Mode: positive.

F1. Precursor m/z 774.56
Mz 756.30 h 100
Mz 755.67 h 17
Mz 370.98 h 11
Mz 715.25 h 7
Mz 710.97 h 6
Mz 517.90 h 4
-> Tentative composition C42H81NO9P+. Eluted at 14.2 min.

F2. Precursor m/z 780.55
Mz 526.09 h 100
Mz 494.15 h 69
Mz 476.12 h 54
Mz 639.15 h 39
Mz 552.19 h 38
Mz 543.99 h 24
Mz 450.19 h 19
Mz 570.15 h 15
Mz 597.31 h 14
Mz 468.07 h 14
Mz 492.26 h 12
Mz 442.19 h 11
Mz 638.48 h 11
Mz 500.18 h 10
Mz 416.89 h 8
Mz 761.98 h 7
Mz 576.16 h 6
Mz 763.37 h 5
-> Tentative composition C44H79NO8P+. A better scan would help confirm this. Eluted at 18.3 min.

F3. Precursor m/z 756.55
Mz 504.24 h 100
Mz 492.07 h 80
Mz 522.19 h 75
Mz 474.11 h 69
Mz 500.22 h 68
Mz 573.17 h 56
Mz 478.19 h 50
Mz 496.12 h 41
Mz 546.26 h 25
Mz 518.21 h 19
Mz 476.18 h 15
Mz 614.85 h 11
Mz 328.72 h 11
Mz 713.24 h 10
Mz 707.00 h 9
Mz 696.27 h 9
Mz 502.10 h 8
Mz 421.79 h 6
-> Tentative composition C42H79NO8P+. A better scan would help confirm this. Eluted at 20.5 min.

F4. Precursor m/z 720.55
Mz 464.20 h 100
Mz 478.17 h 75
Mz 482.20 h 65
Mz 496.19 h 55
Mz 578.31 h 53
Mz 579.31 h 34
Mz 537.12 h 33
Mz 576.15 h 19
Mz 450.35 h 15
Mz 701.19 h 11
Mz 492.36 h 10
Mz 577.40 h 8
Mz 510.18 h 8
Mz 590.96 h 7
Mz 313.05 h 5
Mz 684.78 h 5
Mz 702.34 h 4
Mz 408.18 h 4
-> Tentative composition C39H79NO8P+. Eluted at 22.6 min.

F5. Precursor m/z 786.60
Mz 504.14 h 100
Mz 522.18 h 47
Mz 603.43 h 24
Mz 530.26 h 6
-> Tentative composition C44H85NO8P+. A better scan would help confirm this. Eluted at 25.4 min.

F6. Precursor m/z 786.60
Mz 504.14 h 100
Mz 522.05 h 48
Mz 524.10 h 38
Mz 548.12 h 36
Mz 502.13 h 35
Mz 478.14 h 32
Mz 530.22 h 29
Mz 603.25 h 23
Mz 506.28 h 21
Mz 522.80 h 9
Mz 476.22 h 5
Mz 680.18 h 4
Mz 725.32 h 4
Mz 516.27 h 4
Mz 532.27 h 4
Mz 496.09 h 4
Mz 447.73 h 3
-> Tentative composition C44H85NO8P+. Eluted at 26.3 min.

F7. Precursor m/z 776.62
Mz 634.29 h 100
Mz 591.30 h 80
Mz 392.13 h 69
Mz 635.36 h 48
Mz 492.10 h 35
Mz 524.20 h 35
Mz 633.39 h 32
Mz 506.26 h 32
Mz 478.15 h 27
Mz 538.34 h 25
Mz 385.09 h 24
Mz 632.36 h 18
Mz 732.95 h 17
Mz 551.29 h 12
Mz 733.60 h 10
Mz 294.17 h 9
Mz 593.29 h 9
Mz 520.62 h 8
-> Tentative composition C43H87NO8P+. A better scan would help confirm this. Eluted at 31.4 min.

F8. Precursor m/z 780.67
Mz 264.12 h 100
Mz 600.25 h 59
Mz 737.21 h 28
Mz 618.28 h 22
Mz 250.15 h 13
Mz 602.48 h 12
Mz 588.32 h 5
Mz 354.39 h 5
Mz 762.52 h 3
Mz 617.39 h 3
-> Tentative composition C47H90NO7+. A better scan would help confirm this. Eluted at 38.9 min.

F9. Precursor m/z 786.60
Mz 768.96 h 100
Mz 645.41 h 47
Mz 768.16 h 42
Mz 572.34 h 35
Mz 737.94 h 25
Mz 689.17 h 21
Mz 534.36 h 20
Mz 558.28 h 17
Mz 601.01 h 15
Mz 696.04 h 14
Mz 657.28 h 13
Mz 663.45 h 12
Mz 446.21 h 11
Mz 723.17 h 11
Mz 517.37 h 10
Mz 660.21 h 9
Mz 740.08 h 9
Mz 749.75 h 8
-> Tentative composition C44H85NO8P+. Eluted at 43.0 min.

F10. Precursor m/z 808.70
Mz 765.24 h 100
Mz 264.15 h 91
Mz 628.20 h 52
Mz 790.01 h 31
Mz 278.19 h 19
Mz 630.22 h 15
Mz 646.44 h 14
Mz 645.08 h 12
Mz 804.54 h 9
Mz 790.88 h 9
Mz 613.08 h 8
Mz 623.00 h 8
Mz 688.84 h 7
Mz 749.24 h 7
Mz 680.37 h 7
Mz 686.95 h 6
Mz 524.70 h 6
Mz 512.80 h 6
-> Tentative composition C49H94NO7+. A better scan would help confirm this. Eluted at 44.8 min.

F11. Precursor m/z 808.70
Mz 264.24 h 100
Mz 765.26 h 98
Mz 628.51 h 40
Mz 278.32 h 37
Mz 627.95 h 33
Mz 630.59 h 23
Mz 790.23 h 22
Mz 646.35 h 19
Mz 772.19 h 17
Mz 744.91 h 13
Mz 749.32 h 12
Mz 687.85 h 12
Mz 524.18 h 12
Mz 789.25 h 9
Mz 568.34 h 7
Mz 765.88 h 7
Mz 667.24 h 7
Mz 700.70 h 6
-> Tentative composition C49H94NO7+. A better scan would help confirm this. Eluted at 45.2 min.

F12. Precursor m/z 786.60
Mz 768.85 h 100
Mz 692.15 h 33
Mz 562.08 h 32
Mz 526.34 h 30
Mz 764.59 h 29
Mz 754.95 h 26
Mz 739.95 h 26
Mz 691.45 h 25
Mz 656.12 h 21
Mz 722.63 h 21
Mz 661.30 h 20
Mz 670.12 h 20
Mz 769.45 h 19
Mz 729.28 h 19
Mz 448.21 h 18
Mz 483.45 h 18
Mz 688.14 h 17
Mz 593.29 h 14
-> Tentative composition C44H85NO8P+. Eluted at 49.6 min.

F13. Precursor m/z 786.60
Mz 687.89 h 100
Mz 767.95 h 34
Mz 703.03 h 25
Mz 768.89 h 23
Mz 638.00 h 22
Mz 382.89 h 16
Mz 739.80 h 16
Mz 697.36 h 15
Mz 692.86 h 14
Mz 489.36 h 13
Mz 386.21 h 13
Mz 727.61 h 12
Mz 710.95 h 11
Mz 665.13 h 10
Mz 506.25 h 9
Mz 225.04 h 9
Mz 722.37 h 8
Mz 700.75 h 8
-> Tentative composition C44H85NO8P+. Eluted at 51.8 min.

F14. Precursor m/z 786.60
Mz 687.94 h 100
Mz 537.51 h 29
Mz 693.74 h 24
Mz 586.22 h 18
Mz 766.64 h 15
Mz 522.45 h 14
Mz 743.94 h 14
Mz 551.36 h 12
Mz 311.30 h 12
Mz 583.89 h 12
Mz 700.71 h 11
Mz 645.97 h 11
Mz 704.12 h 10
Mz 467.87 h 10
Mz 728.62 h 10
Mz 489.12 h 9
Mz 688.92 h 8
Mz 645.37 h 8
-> Tentative composition C44H85NO8P+. Eluted at 53.2 min.

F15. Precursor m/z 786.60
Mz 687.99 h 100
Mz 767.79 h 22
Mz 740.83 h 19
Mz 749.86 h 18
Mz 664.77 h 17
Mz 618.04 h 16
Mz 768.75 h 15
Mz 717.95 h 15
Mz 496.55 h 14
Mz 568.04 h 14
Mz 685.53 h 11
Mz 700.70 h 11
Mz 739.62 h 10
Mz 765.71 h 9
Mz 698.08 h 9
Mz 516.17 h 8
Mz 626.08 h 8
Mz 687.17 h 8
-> Tentative composition C44H85NO8P+. Eluted at 56.7 min.

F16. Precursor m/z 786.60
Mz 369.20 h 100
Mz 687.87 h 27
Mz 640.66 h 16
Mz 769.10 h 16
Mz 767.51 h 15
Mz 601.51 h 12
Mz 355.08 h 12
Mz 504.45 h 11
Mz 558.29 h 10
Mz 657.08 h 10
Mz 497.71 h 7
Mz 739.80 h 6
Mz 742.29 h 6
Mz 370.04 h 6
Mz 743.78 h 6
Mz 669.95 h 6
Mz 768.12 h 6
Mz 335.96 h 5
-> Tentative composition C44H85NO8P+. Eluted at 57.3 min.

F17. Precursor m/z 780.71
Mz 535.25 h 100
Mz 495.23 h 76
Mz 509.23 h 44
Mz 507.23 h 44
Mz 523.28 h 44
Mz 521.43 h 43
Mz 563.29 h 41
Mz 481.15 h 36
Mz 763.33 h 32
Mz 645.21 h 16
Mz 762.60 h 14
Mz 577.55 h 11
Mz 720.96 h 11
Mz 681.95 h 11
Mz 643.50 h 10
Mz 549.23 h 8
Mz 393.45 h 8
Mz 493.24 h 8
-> Tentative composition C48H94NO6+. A better scan would help confirm this. Eluted at 60.3 min.

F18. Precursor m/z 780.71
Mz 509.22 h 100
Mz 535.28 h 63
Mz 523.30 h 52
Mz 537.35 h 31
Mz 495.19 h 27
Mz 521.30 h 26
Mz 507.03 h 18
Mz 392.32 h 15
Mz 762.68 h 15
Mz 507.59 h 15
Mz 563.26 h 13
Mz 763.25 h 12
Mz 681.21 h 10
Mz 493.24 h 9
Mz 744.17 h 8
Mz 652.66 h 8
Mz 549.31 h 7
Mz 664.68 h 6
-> Tentative composition C48H94NO6+. A better scan would help confirm this. Eluted at 61.3 min.

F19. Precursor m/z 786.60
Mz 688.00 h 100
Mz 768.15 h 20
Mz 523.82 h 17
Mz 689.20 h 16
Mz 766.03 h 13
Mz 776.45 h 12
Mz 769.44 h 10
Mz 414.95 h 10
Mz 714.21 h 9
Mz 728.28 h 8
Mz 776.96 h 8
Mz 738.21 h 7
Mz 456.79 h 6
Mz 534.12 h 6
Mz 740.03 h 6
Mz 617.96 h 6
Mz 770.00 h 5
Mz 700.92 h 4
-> Tentative composition C44H85NO8P+. Eluted at 66.9 min.

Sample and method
Sample origin: Homo sapiens
Preparation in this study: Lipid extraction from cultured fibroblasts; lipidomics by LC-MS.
Treatment: mock infection
Material: fibroblast cells
Title: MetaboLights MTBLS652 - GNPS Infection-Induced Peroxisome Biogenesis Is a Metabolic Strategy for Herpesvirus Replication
Keywords: GNPS Metabolomics MetaboLights
MassIVE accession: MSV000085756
